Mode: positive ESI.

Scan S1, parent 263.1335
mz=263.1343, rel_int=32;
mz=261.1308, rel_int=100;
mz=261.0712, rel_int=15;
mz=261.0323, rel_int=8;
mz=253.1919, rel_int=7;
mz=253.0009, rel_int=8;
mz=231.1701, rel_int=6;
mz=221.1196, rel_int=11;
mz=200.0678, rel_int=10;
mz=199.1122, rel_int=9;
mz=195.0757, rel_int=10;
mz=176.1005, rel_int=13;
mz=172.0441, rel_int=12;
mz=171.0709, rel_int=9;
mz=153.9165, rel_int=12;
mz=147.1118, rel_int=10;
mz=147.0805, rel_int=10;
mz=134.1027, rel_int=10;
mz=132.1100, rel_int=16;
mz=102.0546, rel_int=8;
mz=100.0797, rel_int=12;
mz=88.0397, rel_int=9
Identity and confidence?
Small ions: 147.1118 C6H15N2O2+, 102.0546 C4H8NO2+, 88.0397 C3H6NO2+. Retention time: 1.8 min.

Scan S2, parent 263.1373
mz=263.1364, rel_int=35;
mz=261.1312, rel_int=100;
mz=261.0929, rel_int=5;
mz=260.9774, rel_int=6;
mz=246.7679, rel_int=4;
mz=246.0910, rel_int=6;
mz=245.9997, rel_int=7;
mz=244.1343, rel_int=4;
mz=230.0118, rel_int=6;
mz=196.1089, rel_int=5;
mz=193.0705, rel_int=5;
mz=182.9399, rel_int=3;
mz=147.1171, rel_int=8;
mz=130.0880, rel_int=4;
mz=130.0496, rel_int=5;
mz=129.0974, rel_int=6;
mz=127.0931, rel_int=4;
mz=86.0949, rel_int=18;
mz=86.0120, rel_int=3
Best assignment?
Small ions: 147.1171 C11H15+, 130.0496 C5H8NO3+. Retention time: 1.8 min.

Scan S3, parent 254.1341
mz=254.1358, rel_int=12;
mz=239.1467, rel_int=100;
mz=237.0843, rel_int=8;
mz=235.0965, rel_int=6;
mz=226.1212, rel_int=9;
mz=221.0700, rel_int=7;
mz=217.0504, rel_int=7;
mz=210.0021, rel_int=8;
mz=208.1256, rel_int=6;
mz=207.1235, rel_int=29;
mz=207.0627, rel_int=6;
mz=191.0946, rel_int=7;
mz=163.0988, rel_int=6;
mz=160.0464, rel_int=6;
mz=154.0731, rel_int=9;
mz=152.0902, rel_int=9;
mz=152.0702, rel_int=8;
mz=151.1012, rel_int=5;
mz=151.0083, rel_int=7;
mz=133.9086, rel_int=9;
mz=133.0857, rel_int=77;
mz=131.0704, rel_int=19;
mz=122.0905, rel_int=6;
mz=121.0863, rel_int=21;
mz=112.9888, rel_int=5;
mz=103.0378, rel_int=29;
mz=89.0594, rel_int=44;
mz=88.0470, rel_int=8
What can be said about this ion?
Small ions: 121.0863 C5H13O3+, 103.0378 C4H7O3+, 89.0594 C4H9O2+. Retention time: 1.8 min.

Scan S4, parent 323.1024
mz=321.1130, rel_int=7;
mz=305.0635, rel_int=9;
mz=303.1361, rel_int=9;
mz=278.1021, rel_int=8;
mz=277.0953, rel_int=100, annotation=C17H13N2O2+ loss of CH2O2;
mz=273.1572, rel_int=11;
mz=271.0981, rel_int=9;
mz=256.9129, rel_int=7;
mz=252.0790, rel_int=8;
mz=251.1382, rel_int=7;
mz=251.0826, rel_int=7;
mz=236.0979, rel_int=7;
mz=233.0632, rel_int=12;
mz=228.0507, rel_int=8;
mz=224.1002, rel_int=10;
mz=207.0555, rel_int=12, annotation=C13H7N2O+;
mz=196.0584, rel_int=8;
mz=181.0981, rel_int=7;
mz=175.9866, rel_int=7;
mz=172.1153, rel_int=7;
mz=170.0857, rel_int=10;
mz=166.0658, rel_int=9, annotation=C12H8N+;
mz=163.0287, rel_int=11;
mz=157.0865, rel_int=7;
mz=155.0342, rel_int=10, annotation=C7H7O4+;
mz=149.1065, rel_int=7;
mz=129.0643, rel_int=8;
mz=111.0772, rel_int=9
What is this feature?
Tentative composition C18H15N2O4+. Retention time: 1.8 min.

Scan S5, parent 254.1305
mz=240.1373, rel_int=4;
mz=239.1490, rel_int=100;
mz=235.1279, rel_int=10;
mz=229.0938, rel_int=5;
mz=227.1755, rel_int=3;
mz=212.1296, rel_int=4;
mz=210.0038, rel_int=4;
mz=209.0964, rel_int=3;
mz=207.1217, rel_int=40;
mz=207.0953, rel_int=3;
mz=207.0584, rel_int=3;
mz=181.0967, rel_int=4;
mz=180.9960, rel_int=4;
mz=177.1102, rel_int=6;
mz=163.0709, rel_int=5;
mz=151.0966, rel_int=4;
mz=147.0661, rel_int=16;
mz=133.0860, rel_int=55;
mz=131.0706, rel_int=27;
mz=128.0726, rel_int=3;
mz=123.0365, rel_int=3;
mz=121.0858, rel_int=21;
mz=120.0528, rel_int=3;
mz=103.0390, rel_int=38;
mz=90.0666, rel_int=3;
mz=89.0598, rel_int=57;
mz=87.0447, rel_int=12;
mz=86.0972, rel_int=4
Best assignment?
No confident match or formula. Retention time: 1.8 min.

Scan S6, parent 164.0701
mz=164.0707, rel_int=100, annotation=C9H10NO2+ (precursor);
mz=149.9729, rel_int=7;
mz=137.0793, rel_int=12;
mz=136.0748, rel_int=49, annotation=C8H10NO+ loss of CO;
mz=119.0541, rel_int=9;
mz=108.0434, rel_int=9, annotation=C6H6NO+ loss of C3H4O;
mz=84.9596, rel_int=5
Identity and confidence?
Ion C9H10NO2+, likely [M+H]+ of C9H9NO2; structure open. Retention time: 2.0 min.
Candidates for C9H9NO2 [M+H]+, with the chance of each: 0.20 3,4-dihydro-2H-pyrano[3,2-c]pyridine-8-carbaldehyde, O=Cc1cncc2c1OCCC2; 0.07 7-amino-2,3-dihydro-1-benzofuran-4-carbaldehyde, Nc1ccc(C=O)c2c1OCC2; 0.06 3,4-dihydro-2H-pyrano[2,3-c]pyridine-5-carbaldehyde, O=Cc1cncc2c1CCCO2; 0.67 other

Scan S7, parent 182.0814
mz=182.0806, rel_int=9, annotation=C9H12NO3+ (precursor);
mz=170.0188, rel_int=6;
mz=165.0779, rel_int=7;
mz=164.0708, rel_int=100, annotation=C9H10NO2+ loss of H2O;
mz=159.9684, rel_int=17;
mz=157.9721, rel_int=6;
mz=146.9345, rel_int=4;
mz=141.9579, rel_int=11;
mz=140.9593, rel_int=3;
mz=138.0713, rel_int=4;
mz=136.9477, rel_int=4;
mz=136.0750, rel_int=33, annotation=C8H10NO+ loss of CH2O2;
mz=129.1023, rel_int=4;
mz=124.0785, rel_int=16;
mz=123.1227, rel_int=7;
mz=122.0592, rel_int=6, annotation=C7H8NO+ loss of C2H4O2;
mz=121.0820, rel_int=4;
mz=121.0303, rel_int=4;
mz=118.9435, rel_int=3;
mz=113.9658, rel_int=7;
mz=111.9738, rel_int=7;
mz=100.0080, rel_int=5;
mz=97.9686, rel_int=7;
mz=95.9740, rel_int=3;
mz=84.9568, rel_int=3
What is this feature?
Ion C9H12NO3+, likely [M+H]+ of C9H11NO3; structure open. A better scan would help confirm this. Retention time: 2.0 min.

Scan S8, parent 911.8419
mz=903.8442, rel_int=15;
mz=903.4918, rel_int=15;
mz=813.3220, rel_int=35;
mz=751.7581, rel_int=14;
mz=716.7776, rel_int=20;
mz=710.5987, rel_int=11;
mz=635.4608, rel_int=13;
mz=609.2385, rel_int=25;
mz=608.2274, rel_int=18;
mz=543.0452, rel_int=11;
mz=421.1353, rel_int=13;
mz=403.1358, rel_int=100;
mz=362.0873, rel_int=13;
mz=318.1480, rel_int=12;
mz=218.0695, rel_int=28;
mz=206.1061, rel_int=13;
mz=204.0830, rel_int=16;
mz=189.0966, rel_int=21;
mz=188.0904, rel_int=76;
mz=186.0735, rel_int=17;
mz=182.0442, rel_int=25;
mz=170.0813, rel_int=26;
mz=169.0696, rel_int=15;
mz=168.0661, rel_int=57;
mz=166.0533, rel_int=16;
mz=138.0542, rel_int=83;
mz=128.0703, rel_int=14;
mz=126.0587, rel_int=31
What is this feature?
Small ions: 170.0813 C8H12NO3+, 168.0661 C8H10NO3+. Retention time: 2.0 min.

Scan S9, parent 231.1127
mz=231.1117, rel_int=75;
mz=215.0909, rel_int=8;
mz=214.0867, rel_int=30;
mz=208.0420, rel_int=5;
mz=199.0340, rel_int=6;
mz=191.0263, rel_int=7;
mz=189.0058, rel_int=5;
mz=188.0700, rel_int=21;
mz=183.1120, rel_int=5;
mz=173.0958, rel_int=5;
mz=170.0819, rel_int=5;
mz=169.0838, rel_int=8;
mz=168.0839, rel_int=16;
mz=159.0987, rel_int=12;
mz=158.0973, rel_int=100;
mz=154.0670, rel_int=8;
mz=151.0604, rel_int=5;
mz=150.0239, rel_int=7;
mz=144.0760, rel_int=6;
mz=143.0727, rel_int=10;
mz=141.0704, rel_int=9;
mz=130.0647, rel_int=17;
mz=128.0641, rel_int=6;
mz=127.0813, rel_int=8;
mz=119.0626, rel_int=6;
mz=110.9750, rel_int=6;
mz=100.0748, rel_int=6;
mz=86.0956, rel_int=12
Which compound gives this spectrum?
Ion C13H15N2O2+, likely [M+H]+ of C13H14N2O2; structure open. Retention time: 2.2 min.

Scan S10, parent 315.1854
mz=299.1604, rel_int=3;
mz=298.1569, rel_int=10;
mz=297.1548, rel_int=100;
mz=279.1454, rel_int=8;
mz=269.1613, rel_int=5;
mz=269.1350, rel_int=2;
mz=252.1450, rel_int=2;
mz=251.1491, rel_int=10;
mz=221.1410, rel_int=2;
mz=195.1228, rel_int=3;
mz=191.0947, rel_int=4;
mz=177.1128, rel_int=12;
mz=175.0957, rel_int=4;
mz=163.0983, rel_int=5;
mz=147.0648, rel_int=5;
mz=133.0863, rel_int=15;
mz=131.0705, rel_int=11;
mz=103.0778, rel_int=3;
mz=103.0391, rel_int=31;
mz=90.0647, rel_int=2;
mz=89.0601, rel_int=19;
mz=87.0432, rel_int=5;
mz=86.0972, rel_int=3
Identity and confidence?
Reads as magnesium adduct ion (MgC15H31O3S+). Retention time: 2.2 min.

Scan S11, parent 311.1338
mz=311.1371, rel_int=16;
mz=309.1228, rel_int=8;
mz=297.1531, rel_int=17;
mz=293.1346, rel_int=8;
mz=280.0634, rel_int=8;
mz=268.0594, rel_int=8;
mz=266.1361, rel_int=11;
mz=265.1283, rel_int=28, annotation=C11H21O7+ loss of CH2O2;
mz=264.9466, rel_int=8;
mz=251.1586, rel_int=10;
mz=240.9976, rel_int=13;
mz=225.1301, rel_int=9;
mz=209.1001, rel_int=8;
mz=207.1222, rel_int=9, annotation=C9H19O5+;
mz=193.1054, rel_int=9, annotation=C8H17O5+;
mz=191.0901, rel_int=37, annotation=C8H15O5+;
mz=163.0932, rel_int=19;
mz=161.0818, rel_int=9;
mz=147.0647, rel_int=22, annotation=C6H11O4+;
mz=133.0901, rel_int=21;
mz=131.0676, rel_int=12;
mz=128.9357, rel_int=9;
mz=127.0643, rel_int=8;
mz=124.0746, rel_int=12;
mz=119.0704, rel_int=12, annotation=C5H11O3+;
mz=103.0762, rel_int=30, annotation=C5H11O2+;
mz=103.0378, rel_int=100, annotation=C4H7O3+;
mz=85.0893, rel_int=8
What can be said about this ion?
Ion C12H23O9+, likely [M+H]+ of C12H22O9; structure open. Retention time: 2.2 min.
Candidates for C12H22O9 [M+H]+, with the chance of each: 0.20 COC(=O)OCCOCCOCCOCCOC(=O)OC; 0.80 other

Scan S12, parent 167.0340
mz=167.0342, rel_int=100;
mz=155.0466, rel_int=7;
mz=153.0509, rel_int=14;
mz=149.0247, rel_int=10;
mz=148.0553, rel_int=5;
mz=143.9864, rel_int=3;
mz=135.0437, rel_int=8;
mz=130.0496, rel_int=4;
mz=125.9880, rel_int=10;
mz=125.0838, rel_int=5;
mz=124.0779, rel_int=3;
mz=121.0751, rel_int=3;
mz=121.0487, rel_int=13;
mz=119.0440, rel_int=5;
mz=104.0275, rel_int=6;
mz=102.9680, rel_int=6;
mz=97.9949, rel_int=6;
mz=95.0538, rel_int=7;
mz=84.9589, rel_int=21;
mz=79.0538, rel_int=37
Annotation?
Ion C8H7O4+, likely [M+H]+ of C8H6O4; structure open. Retention time: 2.2 min.

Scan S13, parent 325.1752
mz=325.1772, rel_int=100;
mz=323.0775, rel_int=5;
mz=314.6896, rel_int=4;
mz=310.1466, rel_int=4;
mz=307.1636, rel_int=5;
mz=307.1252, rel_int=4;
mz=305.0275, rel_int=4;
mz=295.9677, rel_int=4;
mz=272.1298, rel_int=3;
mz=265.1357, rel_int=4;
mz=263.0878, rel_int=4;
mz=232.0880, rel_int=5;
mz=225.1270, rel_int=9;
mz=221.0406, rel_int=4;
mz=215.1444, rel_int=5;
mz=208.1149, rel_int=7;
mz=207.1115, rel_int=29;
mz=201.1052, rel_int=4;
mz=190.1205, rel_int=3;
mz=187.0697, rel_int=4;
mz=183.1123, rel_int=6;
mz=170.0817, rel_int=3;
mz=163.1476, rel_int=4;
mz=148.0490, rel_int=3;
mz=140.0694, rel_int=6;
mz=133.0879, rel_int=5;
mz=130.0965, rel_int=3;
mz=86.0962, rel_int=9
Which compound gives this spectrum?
Tentative composition C16H25N2O5+. A better scan would help confirm this. Retention time: 2.2 min.

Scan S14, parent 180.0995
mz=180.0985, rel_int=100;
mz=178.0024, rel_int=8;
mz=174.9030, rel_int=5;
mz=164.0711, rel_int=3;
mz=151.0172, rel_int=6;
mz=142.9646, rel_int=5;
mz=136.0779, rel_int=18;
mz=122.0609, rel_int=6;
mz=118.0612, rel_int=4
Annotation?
Tentative composition C8H15NNaO2+. A better scan would help confirm this. Retention time: 2.3 min.

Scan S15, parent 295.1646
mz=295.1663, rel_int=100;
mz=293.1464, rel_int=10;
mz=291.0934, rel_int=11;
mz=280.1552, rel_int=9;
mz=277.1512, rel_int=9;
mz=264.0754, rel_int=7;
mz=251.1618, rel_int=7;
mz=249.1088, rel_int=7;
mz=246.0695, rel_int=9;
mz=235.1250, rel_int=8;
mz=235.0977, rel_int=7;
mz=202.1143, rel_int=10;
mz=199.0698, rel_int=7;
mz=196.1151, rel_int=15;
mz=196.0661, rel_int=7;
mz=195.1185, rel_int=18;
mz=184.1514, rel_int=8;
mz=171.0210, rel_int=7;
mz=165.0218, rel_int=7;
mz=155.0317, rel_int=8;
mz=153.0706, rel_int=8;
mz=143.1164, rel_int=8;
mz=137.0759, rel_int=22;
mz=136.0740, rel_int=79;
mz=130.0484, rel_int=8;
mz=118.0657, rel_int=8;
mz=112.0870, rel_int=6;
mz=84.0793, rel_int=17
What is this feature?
Ion formula C15H23N2O4+; adduct and structure open. A better scan would help confirm this. Retention time: 2.3 min.

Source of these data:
Sample origin: Homo sapiens
Mass spectrometer: maXis
Study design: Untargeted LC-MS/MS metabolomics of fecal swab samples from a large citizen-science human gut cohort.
Material: feces
Clinical group: healthy
Extract: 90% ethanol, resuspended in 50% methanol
Project: AmericanGut3K dataset
Repository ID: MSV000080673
